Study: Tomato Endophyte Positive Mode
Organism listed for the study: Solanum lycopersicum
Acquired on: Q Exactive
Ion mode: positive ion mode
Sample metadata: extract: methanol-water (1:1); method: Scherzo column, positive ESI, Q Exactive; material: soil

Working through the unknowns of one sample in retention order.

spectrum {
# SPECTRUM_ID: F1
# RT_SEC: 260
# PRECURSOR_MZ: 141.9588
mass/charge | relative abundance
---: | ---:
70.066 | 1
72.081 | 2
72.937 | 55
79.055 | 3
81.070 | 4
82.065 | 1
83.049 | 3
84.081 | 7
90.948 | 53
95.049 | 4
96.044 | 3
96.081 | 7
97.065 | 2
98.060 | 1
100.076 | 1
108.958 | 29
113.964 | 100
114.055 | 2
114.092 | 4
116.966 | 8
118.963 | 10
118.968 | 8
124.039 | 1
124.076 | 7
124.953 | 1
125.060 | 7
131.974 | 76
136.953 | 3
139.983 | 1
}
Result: Reads as inorganic or metal-containing ion.

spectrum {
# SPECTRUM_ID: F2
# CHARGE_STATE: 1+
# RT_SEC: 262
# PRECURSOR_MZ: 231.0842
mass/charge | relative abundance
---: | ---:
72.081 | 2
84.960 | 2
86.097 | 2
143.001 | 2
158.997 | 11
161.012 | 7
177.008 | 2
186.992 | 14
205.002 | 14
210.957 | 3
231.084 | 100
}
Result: Small ions: 72.081 C4H10N+.

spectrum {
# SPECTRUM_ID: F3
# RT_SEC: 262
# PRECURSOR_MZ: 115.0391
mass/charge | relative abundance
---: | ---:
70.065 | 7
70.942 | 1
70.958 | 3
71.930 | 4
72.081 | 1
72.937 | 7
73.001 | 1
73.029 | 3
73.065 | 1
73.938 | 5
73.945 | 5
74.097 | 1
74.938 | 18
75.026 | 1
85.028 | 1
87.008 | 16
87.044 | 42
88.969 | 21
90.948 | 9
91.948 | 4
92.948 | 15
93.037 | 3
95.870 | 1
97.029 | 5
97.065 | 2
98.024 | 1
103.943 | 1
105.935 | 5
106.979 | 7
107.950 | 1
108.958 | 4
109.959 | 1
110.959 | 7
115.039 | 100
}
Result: Mass differences fit H2O to 97.029, CO to 87.044, C2H4 to 87.008. Small ions: 87.044 C4H7O2+, 87.008 C3H3O3+, 73.029 C3H5O2+.

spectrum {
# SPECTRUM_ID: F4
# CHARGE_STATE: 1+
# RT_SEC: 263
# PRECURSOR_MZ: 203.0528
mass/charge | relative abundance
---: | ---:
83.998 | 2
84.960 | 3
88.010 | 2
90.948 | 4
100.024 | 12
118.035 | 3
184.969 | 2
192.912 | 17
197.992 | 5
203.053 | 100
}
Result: Tentative composition C6H12NaO6+. This scan alone may not settle the call.

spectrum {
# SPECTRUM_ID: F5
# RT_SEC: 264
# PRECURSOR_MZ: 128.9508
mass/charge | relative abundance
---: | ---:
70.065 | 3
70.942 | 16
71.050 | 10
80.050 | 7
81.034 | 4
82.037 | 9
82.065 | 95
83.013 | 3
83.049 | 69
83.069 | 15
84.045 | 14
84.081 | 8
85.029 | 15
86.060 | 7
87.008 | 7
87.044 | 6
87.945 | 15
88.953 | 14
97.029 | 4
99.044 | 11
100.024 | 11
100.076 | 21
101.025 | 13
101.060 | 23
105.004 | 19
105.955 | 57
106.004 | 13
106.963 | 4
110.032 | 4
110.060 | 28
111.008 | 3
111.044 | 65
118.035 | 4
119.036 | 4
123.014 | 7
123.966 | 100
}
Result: No confident match or formula.

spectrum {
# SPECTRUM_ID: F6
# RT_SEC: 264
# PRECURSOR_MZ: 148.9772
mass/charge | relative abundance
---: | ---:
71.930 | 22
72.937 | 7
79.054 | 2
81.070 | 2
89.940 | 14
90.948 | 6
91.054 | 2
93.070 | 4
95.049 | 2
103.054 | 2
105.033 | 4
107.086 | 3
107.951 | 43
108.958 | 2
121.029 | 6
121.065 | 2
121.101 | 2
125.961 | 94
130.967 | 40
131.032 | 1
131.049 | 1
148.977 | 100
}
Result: Probably not a sample metabolite as such: iron adduct ion, FeC2H7NO3+.

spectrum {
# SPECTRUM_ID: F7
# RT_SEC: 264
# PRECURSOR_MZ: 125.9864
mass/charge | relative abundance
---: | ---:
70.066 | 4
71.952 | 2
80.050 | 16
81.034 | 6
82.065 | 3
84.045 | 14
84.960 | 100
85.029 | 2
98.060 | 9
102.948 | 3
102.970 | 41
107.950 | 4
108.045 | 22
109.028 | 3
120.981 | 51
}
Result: Probably not a sample metabolite as such: calcium adduct ion, CaC3H4NO2+.

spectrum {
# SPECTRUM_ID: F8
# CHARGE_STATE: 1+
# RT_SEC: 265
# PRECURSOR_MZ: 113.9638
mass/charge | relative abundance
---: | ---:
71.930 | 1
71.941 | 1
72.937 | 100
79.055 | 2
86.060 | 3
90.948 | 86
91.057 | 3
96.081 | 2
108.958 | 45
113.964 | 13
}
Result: Probably not a sample metabolite as such: iron adduct ion, FeC2H4NO+.
